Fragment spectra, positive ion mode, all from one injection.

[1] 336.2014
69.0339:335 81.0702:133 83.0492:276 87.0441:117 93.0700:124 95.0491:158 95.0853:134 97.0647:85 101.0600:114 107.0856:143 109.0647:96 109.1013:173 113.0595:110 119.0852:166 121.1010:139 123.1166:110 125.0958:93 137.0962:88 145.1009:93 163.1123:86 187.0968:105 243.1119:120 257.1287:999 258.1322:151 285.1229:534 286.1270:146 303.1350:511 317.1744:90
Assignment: The ion is C15H30NO7+. A better scan would help confirm this. Retention time: 2.5 min.

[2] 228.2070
57.0704:82[C4H9+] 67.0546:74[C5H7+] 69.0703:38 72.0810:999[C4H10N+] 81.0700:104[C6H9+] 83.0857:42[C6H11+] 86.0965:36 93.0699:87[C7H9+] 95.0492:39 95.0856:84[C7H11+] 97.0648:33 99.0442:85 105.0698:83[C8H9+] 107.0857:79[C8H11+] 109.1011:90[C8H13+] 111.0806:146[C7H11O+] 125.0959:37 133.1011:139 153.0915:37 156.1383:582[C9H18NO+ loss of C3H8N2] 163.1117:33 163.9405:117 169.0859:71 181.9512:103 183.1492:534[C10H19N2O+ loss of C2H7N] 186.9561:36 193.1223:42 195.1016:97
Assignment: Tentative composition C12H26N3O+. Retention time: 2.5 min.

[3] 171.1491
55.0547:130[C4H7+] 56.9653:72 57.0339:34[C3H5O+] 69.0338:67[C4H5O+] 72.0447:494[C3H6NO+ loss of C6H13N] 83.0494:37[C5H7O+ loss of C4H12N2] 83.0857:165[C6H11+ loss of C3H8N2O] 88.9526:95 89.0710:804[C3H9N2O+ loss of C6H10] 89.9400:25 93.0699:24 97.0227:56 100.1121:71[C6H14N+ loss of C3H5NO] 104.0306:134 106.0282:54 106.9631:25 107.0854:31 107.9506:39 111.0441:371 111.0804:23 113.0358:74 125.0963:27 125.9610:53 130.9665:111 142.1466:32 148.9771:215 153.0911:177 171.1492:999[C9H19N2O+ precursor]
Assignment: Tentatively 3-Cyclohexyl-1,1-dimethylurea, CN(C)C(=O)NC1CCCCC1 (C9H18N2O, [M+H]+). Retention time: 2.4 min.
Structure candidates for C9H18N2O [M+H]+, most likely first: 3-Cyclohexyl-1,1-dimethylurea, CN(C)C(=O)NC1CCCCC1 (0.57) | N,N,4,4,6-pentamethyl-5,6-dihydro-1,3-oxazin-2-amine, CC1CC(C)(C)N=C(N(C)C)O1 (0.03) | none of these (0.40)

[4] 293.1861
67.0547:24 69.0339:25 69.0704:51[C5H9+] 81.0704:76[C6H9+] 85.0651:25 86.0605:31 86.0965:999[C5H12N+] 93.0703:53[C7H9+] 95.0858:62[C7H11+] 99.0443:30 105.0701:24 107.0859:29 109.1016:56[C8H13+] 119.0860:50[C9H11+] 120.0809:511[C8H10N+] 121.0649:26 121.1017:58[C9H13+] 123.0811:50[C8H11O+] 123.1172:48[C9H15+] 133.1015:22 135.1171:24 138.0920:62[C8H12NO+] 163.0761:27 180.1020:753[C10H14NO2+] 181.1061:29 202.1084:30 229.0759:62 247.0851:43
Assignment: [M+H]+ of C16H24N2O3; a weak lead is COC(=O)C(Cc1ccccc1)NC(=O)C(N)CC(C)C or something close to it. Class: Carboxylic acids and derivatives. Retention time: 2.4 min.
Structure candidates for C16H24N2O3 [M+H]+, most likely first: COC(=O)C(Cc1ccccc1)NC(=O)C(N)CC(C)C (0.67) | none of these (0.33)

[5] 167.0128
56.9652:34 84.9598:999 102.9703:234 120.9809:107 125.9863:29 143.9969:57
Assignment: Reads as inorganic or metal-containing ion. Retention time: 2.5 min.

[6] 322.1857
55.0549:109[C4H7+] 69.0336:128[C4H5O+] 81.0700:591[C6H9+] 83.0492:384[C5H7O+] 84.0807:153 85.0651:151[C5H9O+] 86.0965:131 93.0701:147[C7H9+] 95.0855:384[C7H11+] 97.0648:245[C6H9O+] 99.0440:198[C5H7O2+] 99.0800:120[C6H11O+] 109.0646:149[C7H9O+] 119.0849:146[C9H11+] 121.1018:134[C9H13+] 123.0803:219[C8H11O+] 123.1169:469[C9H15+] 131.0856:116[C10H11+] 135.0797:107[C9H11O+] 143.0946:999 145.0497:127[C6H9O4+] 173.0940:138 200.1472:188 202.1072:524[C9H16NO4+] 260.1124:148[C11H18NO6+ loss of C3H10O] 267.7794:153 272.1496:183[C13H22NO5+ loss of CH6O2] 281.1842:226
Assignment: The ion is C14H28NO7+. A better scan would help confirm this. Retention time: 2.3 min.

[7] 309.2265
57.0339:110[C3H5O+] 59.0496:999[C3H7O+] 71.0495:63[C4H7O+] 81.0701:99[C6H9+] 83.0856:116[C6H11+] 85.0649:62[C5H9O+] 93.0698:98[C7H9+] 95.0491:66[C6H7O+] 95.0855:119[C7H11+] 97.0649:224[C6H9O+] 99.0440:65[C5H7O2+] 107.0854:68[C8H11+] 109.0649:82[C7H9O+] 111.0805:86[C7H11O+] 117.0911:229[C6H13O2+] 119.0855:105[C9H11+] 121.1012:103[C9H13+] 131.0857:65[C10H11+] 133.1013:67[C10H13+] 135.1170:81[C10H15+] 137.0964:147[C9H13O+] 145.1014:67[C11H13+] 161.0962:241[C11H13O+] 167.1072:93[C10H15O2+] 175.0967:83 273.1850:131 291.1584:66 291.1956:301
Assignment: Tentative composition C15H33O6+. Retention time: 2.5 min.
Structure candidates for C15H32O6 [M+H]+, most likely first: PPG (5), CC(O)COC(C)COC(C)COC(C)COC(C)CO (0.20) | 2-[2-(2-hydroxypropoxy)propoxy]-7-methyloctane-1,5,7-triol, CC(O)COC(C)COC(CO)CCC(O)CC(C)(C)O (0.04) | none of these (0.76)

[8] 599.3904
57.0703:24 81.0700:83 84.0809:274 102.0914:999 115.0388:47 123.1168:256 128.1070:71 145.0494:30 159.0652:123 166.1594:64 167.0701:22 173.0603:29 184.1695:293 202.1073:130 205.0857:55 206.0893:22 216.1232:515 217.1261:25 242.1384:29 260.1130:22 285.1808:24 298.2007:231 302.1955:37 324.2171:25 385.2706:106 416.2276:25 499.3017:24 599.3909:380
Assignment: Ranked ion formulas (unconfirmed): C31H55N2O9+, score 0.30. Low-mass fragments fit 166.1594 C11H20N+, 123.1168 C9H15+, 84.0809 C5H10N+, 81.0700 C6H9+. Commonly read as 84.0809 (lysine or pipecolate immonium), though other structures fit. Retention time: 2.2 min.

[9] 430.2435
81.0700:77[C6H9+] 84.0809:63[C5H10N+ tetrahydropyridinium (piperidine type)] 86.0966:20 89.0597:35 99.0440:55[C5H7O2+] 102.0913:71[C5H12NO+] 115.0390:109[C5H7O3+] 123.1168:257[C9H15+] 133.0860:20 159.0653:242[C7H11O4+] 176.0919:37 216.1233:999[C10H18NO4+] 217.1263:44 242.1386:36 430.2435:275[C21H36NO8+ precursor]
Assignment: Likely COC(=O)CCC(=O)OCCN1C(C)(C)CC(OC(=O)CCC(=O)OC)CC1(C)C (C21H35NO8, [M+H]+). Class: Carboxylic acids and derivatives. Retention time: 2.3 min.
Structure candidates for C21H35NO8 [M+H]+, most likely first: COC(=O)CCC(=O)OCCN1C(C)(C)CC(OC(=O)CCC(=O)OC)CC1(C)C (0.78) | none of these (0.22)

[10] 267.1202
69.0703:12[C5H9+] 73.0287:18[C3H5O2+] 89.0598:24[C4H9O2+] 95.0857:17[C7H11+] 105.0699:7 107.0858:7 109.0649:19[C7H9O+] 109.1010:14[C8H13+] 111.0806:14[C7H11O+] 121.1012:13[C9H13+] 123.0806:12[C8H11O+] 125.0965:15[C8H13O+] 133.0864:13[C6H13O3+] 179.0708:20[C10H11O3+ loss of C2H9NaO2] 189.0916:13[C12H13O2+ loss of H7NaO3] 193.0491:15 193.0833:45[C9H14NaO3+ loss of C3H6O2] 203.1064:8 209.0786:235[C9H14NaO4+ loss of C3H6O] 210.0817:8 217.1225:13 221.1177:17 235.0944:17[C11H16NaO4+ loss of CH4O] 235.1328:18 245.0471:16 249.1113:130 249.1485:22 267.1201:999[C12H20NaO5+ precursor]
Assignment: Tentative composition C12H20NaO5+. Retention time: 2.5 min.

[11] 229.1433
57.0339:116[C3H5O+] 59.0497:53[C3H7O+] 67.0546:570[C5H7+] 69.0702:51[C5H9+] 71.0494:75[C4H7O+] 81.0701:119[C6H9+] 83.0858:72[C6H11+] 85.0650:23 91.0542:68[C7H7+] 93.0699:69[C7H9+] 95.0855:80[C7H11+] 99.0440:45[C5H7O2+] 99.0803:26 107.0856:29 109.1013:999[C8H13+] 111.0804:75[C7H11O+] 119.0856:75[C9H11+] 137.0962:69[C9H13O+ loss of C3H8O3] 147.1168:24 149.1326:25 154.1229:25 155.1070:124[C9H15O2+ loss of C3H6O2] 166.1592:25 173.1175:251[C9H17O3+ loss of C3H4O] 186.1489:29 198.1490:27 212.1644:222 229.1432:596[C12H21O4+ precursor]
Assignment: C12H21O4+; most likely C12H20O4 as [M+H]+. No structure assigned. Retention time: 2.4 min.

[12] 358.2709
72.0812:34 86.0965:999[C5H12N+] 87.1000:43 130.0860:32 199.1805:657[C11H23N2O+] 227.1756:174[C12H23N2O2+] 245.1862:41[C12H25N2O3+]
Assignment: C18H36N3O4+; most likely C18H35N3O4 as [M+H]+. No structure assigned. Retention time: 2.3 min.
Structure candidates for C18H35N3O4 [M+H]+, most likely first: Leu-leu-leu, CC(C)CC(N)C(=O)NC(CC(C)C)C(=O)NC(CC(C)C)C(=O)O (0.15) | Ile-Ile-Ile, CCC(C)C(N)C(=O)NC(C(=O)NC(C(=O)O)C(C)CC)C(C)CC (0.04) | none of these (0.81)

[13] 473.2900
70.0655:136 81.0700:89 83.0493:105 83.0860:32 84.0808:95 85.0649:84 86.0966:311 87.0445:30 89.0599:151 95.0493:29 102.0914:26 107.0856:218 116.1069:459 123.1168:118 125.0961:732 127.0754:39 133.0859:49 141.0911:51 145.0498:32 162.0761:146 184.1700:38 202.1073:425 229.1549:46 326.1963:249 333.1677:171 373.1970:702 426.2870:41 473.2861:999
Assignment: Low-mass fragments fit 141.0911 C8H13O2+, 123.1168 C9H15+, 107.0856 C8H11+, 89.0599 C4H9O2+, 86.0966 C5H12N+, 85.0649 C5H9O+, 84.0808 C5H10N+, 83.0493 C5H7O+, 81.0700 C6H9+, 70.0655 C4H8N+. Commonly read as 89.0599 (polyethylene glycol unit), 86.0966 (leucine or isoleucine immonium), 70.0655 (proline immonium), though other structures fit. Retention time: 2.4 min.

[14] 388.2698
69.0703:34 72.0810:32 81.0700:33 83.0494:40[C5H7O+] 85.0648:37 86.0966:103 89.0597:135[C4H9O2+] 93.0701:31 95.0854:42[C7H11+] 97.0648:726[C6H9O+] 99.0441:99[C5H7O2+] 101.0712:32 107.0856:72[C8H11+] 109.0649:101[C7H9O+] 121.1012:73[C9H13+] 125.0597:35 133.0859:35 135.0807:46[C9H11O+] 139.0756:32 149.0963:33 207.1385:37 223.1329:325 271.1689:45[C18H23O2+] 289.1792:517[C18H25O3+ loss of C2H13NO3] 290.1827:37 307.1900:999[C18H27O4+ loss of C2H11NO2] 308.1933:84 325.2012:274[C18H29O5+ loss of C2H9NO]
Assignment: C20H38NO6+; most likely C20H34O6 as [M+NH4]+. No structure assigned. Retention time: 2.6 min.

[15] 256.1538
69.0339:130[C4H5O+] 74.0967:999 81.0700:180[C6H9+] 84.9600:162 89.0598:194[C4H9O2+] 93.0699:145[C7H9+] 95.0489:63[C6H7O+] 95.0856:152[C7H11+] 97.0649:59[C6H9O+] 101.0598:59[C5H9O2+] 102.0912:115 107.0857:115[C8H11+] 111.0443:58[C6H7O2+] 111.0805:138[C7H11O+] 121.1012:235[C9H13+] 123.1167:74[C9H15+] 135.0808:63[C9H11O+] 149.0966:63[C10H13O+] 158.9278:144 167.1071:61[C10H15O2+ loss of C3H7NO2] 176.9384:161 193.1223:53[C12H17O2+ loss of CH5NO2] 204.9335:159 221.1172:116[C13H17O3+ loss of H2O + NH3] 222.9441:60 232.9285:337 239.1281:75[C13H19O4+ loss of NH3] 250.9382:174
Assignment: The ion is C13H22NO4+. A better scan would help confirm this. Retention time: 2.5 min.

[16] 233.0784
67.0545:12[C5H7+] 81.0700:39[C6H9+] 84.9598:41 91.0544:16[C7H7+] 93.0700:23[C7H9+] 95.0489:14[C6H7O+] 95.0855:84[C7H11+] 105.0700:24[C8H9+] 107.0856:13[C8H11+] 109.1011:34[C8H13+] 119.0856:158[C9H11+] 123.0805:44[C8H11O+] 131.0852:16[C10H11+] 137.0962:161[C9H13O+ loss of C2HNaO3] 145.1017:20 147.0802:42[C10H11O+ loss of CH3NaO3] 151.0754:43[C9H11O2+ loss of C2H3NaO2] 165.0915:90[C10H13O2+ loss of CHNaO2] 173.1334:15 175.1121:15 183.1026:14 185.9691:12 197.1172:16 197.1333:13 201.1113:37 210.9503:24 215.1437:14 233.0786:999[C11H14NaO4+ precursor]
Assignment: C11H14NaO4+; most likely C11H14O4 as [M+Na]+. No structure assigned. A better scan would help confirm this. Retention time: 2.5 min.

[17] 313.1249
71.0493:21[C4H7O+] 81.0700:45[C6H9+] 85.0649:17[C5H9O+] 93.0700:40[C7H9+] 95.0857:43[C7H11+] 97.0648:20[C6H9O+] 107.0856:26[C8H11+] 109.1011:41[C8H13+] 119.0859:16[C9H11+] 121.1017:36[C9H13+] 123.0807:19[C8H11O+] 125.0963:16[C8H13O+] 127.0369:50[C4H8NaO3+] 133.1013:18[C10H13+] 135.1175:22[C10H15+] 177.0925:16 192.9111:17 195.0625:21[C8H12NaO4+] 209.0784:198[C9H14NaO4+] 213.0735:140[C8H14NaO5+] 227.0887:232[C9H16NaO5+ loss of C4H6O2] 229.0735:15 248.9005:41 249.1123:55 250.1158:17 266.9098:16 267.1236:18 313.1254:999[C13H22NaO7+ precursor]
Assignment: Tentative composition C13H22NaO7+. Retention time: 2.5 min.
Structure candidates for C13H22O7 [M+Na]+, most likely first: COC(=O)CC(C)OC(=O)CC(C)OC(=O)CC(C)O (0.14) | none of these (0.86)

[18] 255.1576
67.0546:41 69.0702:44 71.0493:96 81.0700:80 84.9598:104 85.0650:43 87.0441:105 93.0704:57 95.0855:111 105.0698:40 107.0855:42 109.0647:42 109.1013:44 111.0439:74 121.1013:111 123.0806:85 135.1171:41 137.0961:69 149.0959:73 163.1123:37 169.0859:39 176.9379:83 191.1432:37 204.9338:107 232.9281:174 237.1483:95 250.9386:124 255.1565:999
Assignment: Mass differences fit H2O to 237.1483. Low-mass fragments fit 135.1171 C10H15+, 123.0806 C8H11O+, 121.1013 C9H13+, 109.1013 C8H13+, 107.0855 C8H11+, 105.0698 C8H9+, 95.0855 C7H11+, 87.0441 C4H7O2+, 85.0650 C5H9O+, 81.0700 C6H9+, 71.0493 C4H7O+, 69.0702 C5H9+, 67.0546 C5H7+. Retention time: 2.5 min.

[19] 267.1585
73.0287:112[C3H5O2+] 81.0701:91[C6H9+] 89.0599:106 93.0700:81[C7H9+] 95.0492:87[C6H7O+] 97.0648:83[C6H9O+] 99.0441:128[C5H7O2+] 101.0598:112[C5H9O2+] 105.0699:85[C8H9+] 107.0856:126[C8H11+] 109.0650:96[C7H9O+] 121.1015:167[C9H13+] 123.0808:160[C8H11O+] 125.0599:136[C7H9O2+] 149.0961:135[C10H13O+] 163.1120:117[C11H15O+] 167.1067:150[C10H15O2+] 171.1167:88[C13H15+ loss of C2H8O4] 189.1282:97[C13H17O+ loss of C2H6O3] 191.1068:202[C12H15O2+ loss of C3H8O2] 209.1174:999[C12H17O3+ loss of C3H6O] 231.1383:119[C15H19O2+ loss of 2 H2O] 245.0703:89 249.1114:98 249.1480:268[C15H21O3+ loss of H2O] 249.1963:304 250.1991:156 267.1580:617[C15H23O4+ precursor]
Assignment: C15H23O4+; most likely C15H22O4 as [M+H]+. No structure assigned. Retention time: 2.3 min.

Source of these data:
Source given for the study: environmental samples
Instrument: Q Exactive
Preparation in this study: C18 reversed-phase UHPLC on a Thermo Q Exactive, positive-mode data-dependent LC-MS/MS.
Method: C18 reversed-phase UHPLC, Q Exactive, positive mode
Dataset: EMP 500 Metabolomics
Repository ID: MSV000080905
